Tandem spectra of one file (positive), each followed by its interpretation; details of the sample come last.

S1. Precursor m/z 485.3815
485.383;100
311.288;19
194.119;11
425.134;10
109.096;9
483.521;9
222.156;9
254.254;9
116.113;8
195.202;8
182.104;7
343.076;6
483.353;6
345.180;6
Ion formula probably C28H53O6+. This scan alone may not settle the call. RT 480 s.

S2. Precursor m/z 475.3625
311.295;100 (C20H39O2+)
312.297;24
98.983;13
103.034;5
231.217;5
435.320;4
222.934;4
151.142;4
177.174;4
433.298;4
276.227;4
472.335;4
376.249;4
351.238;3
472.916;3
473.299;3
473.343;3
312.263;3
Tentatively 2-[2-[2-(2-octadecanoyloxyethoxy)ethoxy]ethoxy]acetic acid, CCCCCCCCCCCCCCCCCC(=O)OCCOCCOCCOCC(=O)O or a related isomer (C26H50O7, [M+H]+). RT 485 s.
Structure candidates for C26H50O7 [M+H]+, most likely first: 2-[2-[2-(2-octadecanoyloxyethoxy)ethoxy]ethoxy]acetic acid, CCCCCCCCCCCCCCCCCC(=O)OCCOCCOCCOCC(=O)O (0.66) | none of these (0.34)

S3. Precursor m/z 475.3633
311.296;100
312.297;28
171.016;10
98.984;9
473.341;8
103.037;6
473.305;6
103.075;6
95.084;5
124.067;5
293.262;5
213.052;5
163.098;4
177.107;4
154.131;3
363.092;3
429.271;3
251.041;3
Ion formula probably C26H51O7+. This scan alone may not settle the call. RT 485 s.

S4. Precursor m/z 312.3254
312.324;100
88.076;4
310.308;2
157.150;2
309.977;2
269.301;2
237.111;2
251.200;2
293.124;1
Ion formula probably C20H42NO+. RT 486 s.

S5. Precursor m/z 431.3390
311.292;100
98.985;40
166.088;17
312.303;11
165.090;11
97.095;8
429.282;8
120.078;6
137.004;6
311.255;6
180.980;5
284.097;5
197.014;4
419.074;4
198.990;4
The ion is C24H47O6+. This scan alone may not settle the call. RT 486 s.

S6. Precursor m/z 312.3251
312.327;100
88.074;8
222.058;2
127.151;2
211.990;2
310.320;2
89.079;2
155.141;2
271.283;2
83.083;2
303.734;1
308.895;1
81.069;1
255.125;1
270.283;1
Ion formula probably C20H42NO+. RT 487 s.

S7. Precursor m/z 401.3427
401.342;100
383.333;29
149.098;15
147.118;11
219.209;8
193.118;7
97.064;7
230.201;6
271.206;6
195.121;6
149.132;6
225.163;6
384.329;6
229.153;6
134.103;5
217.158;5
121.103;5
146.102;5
The ion is C27H45O2+. This scan alone may not settle the call. RT 487 s.

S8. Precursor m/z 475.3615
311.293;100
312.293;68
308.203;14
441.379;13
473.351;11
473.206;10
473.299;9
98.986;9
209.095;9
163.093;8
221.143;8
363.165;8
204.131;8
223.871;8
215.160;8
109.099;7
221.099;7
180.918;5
Ion formula probably C26H51O7+. This scan alone may not settle the call. RT 487 s.

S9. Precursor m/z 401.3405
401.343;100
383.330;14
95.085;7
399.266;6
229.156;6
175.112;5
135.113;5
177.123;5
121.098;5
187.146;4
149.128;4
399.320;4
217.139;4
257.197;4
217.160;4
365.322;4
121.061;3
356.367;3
The ion is C27H45O2+. RT 489 s.

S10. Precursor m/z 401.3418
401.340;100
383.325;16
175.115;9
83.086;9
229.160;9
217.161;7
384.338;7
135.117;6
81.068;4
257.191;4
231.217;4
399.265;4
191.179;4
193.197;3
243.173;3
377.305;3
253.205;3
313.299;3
The ion is C27H45O2+. RT 490 s.

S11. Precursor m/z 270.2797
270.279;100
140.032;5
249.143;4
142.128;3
Ion formula probably C17H36NO+. RT 490 s.

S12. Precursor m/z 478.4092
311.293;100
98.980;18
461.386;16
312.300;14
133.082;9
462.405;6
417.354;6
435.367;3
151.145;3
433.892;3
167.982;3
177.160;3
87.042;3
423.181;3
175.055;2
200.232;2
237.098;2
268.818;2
The ion is C26H56NO6+. Much of the strong signal is not assigned to this ion. RT 493 s.

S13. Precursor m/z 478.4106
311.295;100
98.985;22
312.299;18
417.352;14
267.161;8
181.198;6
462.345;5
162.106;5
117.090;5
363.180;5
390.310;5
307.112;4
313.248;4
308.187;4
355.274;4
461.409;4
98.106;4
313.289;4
Ion formula probably C26H56NO6+. Much of the strong signal is not assigned to this ion. RT 495 s.

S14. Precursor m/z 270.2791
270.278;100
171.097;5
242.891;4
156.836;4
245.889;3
Ion formula probably C17H36NO+. RT 496 s.

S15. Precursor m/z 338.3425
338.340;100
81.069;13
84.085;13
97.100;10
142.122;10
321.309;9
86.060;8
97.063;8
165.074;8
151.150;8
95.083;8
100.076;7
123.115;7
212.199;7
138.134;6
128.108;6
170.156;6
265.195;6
Ion formula probably C22H44NO+. RT 504 s.

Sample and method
Organism or sample type: Homo sapiens
MS platform: maXis
Study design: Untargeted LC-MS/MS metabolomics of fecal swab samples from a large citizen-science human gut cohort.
Material: feces
Extract: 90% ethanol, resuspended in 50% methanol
Clinical group: unhealthy (not otherwise specified)
Dataset: AmericanGut3K dataset
Tags: Fecal
MassIVE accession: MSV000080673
